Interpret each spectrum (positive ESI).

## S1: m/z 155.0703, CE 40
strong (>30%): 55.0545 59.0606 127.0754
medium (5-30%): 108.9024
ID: Mass differences fit CO to 127.0754. Ion formula probably C8H11O3+. The spectrum may be mixed. Elutes at 1.4 min.

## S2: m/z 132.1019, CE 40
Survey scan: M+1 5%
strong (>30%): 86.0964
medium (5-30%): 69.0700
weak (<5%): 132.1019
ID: Mass differences fit CH2O2 to 86.0964. Tentatively Isoleucine, CCC(C)C(N)C(=O)O or a related isomer (C6H13NO2, [M+H]+). Elutes at 1.5 min.
Chance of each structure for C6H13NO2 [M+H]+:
0.32 Isoleucine, CCC(C)C(N)C(=O)O
0.09 Leucine, CC(C)CC(N)C(=O)O
0.03 Norleucine, CCCCC(N)C(=O)O
0.56 other

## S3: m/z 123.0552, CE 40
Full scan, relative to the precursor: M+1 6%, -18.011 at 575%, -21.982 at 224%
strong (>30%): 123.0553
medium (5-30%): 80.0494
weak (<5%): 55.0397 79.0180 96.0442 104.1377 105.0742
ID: Mass differences fit HCN to 96.0442, HNCO to 80.0494. Tentatively Nicotinamide, NC(=O)c1cccnc1 or a related isomer (C6H6N2O, [M+H]+). Elutes at 1.3 min.
Chance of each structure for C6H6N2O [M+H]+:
0.44 Nicotinamide, NC(=O)c1cccnc1
0.03 Isonicotinamide, NC(=O)c1ccncc1
0.53 other

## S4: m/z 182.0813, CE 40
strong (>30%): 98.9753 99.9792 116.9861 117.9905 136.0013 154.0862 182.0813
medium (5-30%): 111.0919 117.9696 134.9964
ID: Mass differences fit CO to 154.0862. The spectrum may be mixed. Elutes at 1.6 min.

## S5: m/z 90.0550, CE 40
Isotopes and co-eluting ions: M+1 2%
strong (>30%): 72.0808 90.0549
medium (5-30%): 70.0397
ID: The ion is C3H8NO2+. Some main peaks are unassigned, so the spectrum may be mixed. Elutes at 1.7 min.

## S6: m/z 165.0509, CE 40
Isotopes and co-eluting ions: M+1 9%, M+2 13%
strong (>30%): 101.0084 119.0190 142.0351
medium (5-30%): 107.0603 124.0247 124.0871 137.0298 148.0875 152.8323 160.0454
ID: Reads as magnesium adduct ion (MgC6H9N2O2+). Elutes at 1.4 min.

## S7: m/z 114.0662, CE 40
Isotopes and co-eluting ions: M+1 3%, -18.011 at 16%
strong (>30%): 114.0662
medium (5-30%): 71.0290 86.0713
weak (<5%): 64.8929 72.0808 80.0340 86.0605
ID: Mass differences fit CO to 86.0713. The ion is C4H8N3O+. This scan alone may not settle the call. Elutes at 1.5 min.

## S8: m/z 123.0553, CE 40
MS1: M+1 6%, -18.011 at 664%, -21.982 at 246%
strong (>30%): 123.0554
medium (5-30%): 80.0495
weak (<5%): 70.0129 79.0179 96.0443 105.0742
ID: Mass differences fit HCN to 96.0443, HNCO to 80.0495. Tentatively Nicotinamide, NC(=O)c1cccnc1 or a related isomer (C6H6N2O, [M+H]+). Elutes at 1.5 min.
Chance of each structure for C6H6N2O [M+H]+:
0.45 Nicotinamide, NC(=O)c1cccnc1
0.03 Isonicotinamide, NC(=O)c1ccncc1
0.52 other

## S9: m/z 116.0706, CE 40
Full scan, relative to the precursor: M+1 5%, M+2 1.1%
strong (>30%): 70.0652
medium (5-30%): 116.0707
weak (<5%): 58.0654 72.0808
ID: Mass differences fit CH2O2 to 70.0652. C5H10NO2+; most likely C5H9NO2 as [M+H]+. No structure assigned. Elutes at 1.5 min.
Chance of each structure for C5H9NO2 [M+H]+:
0.34 Proline, O=C(O)C1CCCN1
0.03 Allylglycine, C=CCC(N)C(=O)O
0.63 other

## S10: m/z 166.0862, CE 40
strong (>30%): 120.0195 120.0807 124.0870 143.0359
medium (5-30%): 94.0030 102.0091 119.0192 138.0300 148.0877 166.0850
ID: Mass differences fit CH2O2 to 120.0807. The ion is C9H12NO2+. This scan alone may not settle the call. The spectrum may be mixed. Elutes at 1.6 min.

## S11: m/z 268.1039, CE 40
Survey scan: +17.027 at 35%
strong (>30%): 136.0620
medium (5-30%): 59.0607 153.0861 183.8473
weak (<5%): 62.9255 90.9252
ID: Mass differences fit C5H8O4 to 136.0620. C10H14N5O4+; most likely C10H13N5O4 as [M+H]+. No structure assigned. Elutes at 1.2 min.
Chance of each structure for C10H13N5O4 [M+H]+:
0.30 Adenosine, Nc1ncnc2c1ncn2C1OC(CO)C(O)C1O
0.06 2-(hydroxymethyl)-5-(2-imino-1H-purin-9-yl)oxolane-3,4-diol, N=c1nc2c(c[nH]1)ncn2C1OC(CO)C(O)C1O
0.03 2-(6-aminopurin-9-yl)oxane-3,4,5-triol, Nc1ncnc2c1ncn2C1OCC(O)C(O)C1O
0.61 other

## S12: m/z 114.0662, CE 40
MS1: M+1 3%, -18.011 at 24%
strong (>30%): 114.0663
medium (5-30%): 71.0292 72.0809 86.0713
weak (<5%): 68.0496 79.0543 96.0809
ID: Mass differences fit CO to 86.0713. [M+H]+ of C4H7N3O; best candidate, uncertain: Creatinine, CN1CC(=O)NC1=N. Elutes at 1.3 min.

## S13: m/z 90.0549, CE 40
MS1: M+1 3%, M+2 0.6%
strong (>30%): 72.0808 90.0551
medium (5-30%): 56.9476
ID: The ion is C3H8NO2+. This scan alone may not settle the call. Some main peaks are unassigned, so the spectrum may be mixed. Elutes at 1.5 min.

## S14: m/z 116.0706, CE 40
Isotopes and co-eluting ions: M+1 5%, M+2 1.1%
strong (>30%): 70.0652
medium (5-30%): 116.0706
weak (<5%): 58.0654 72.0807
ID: Mass differences fit CH2O2 to 70.0652. C5H10NO2+; most likely C5H9NO2 as [M+H]+. No structure assigned. Likely class: Carboxylic acids and derivatives. Elutes at 1.3 min.
Chance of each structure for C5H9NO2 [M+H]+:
0.34 Proline, O=C(O)C1CCCN1
0.03 Allylglycine, C=CCC(N)C(=O)O
0.63 other

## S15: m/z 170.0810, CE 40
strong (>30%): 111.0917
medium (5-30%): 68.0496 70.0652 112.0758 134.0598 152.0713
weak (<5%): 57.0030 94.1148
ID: C8H12NO3+; most likely C8H11NO3 as [M+H]+. No structure assigned. Some main peaks are unassigned, so the spectrum may be mixed. The spectrum may be mixed. Elutes at 1.3 min.

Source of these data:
Species: Mus musculus
MS platform: Thermo Q Exactive Plus Orbitrap
Time: 16 hours
Genotype: wild type
Dose: 20 ng/mL
Treatment: IL-4
Material: bone marrow-derived macrophages
Sample: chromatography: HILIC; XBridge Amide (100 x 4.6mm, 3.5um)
Data set: Apolipoprotein E suppresses hyperlipidemia-driven hematopoiesis & inflammation by controlling mitochondrial metabolism
Repository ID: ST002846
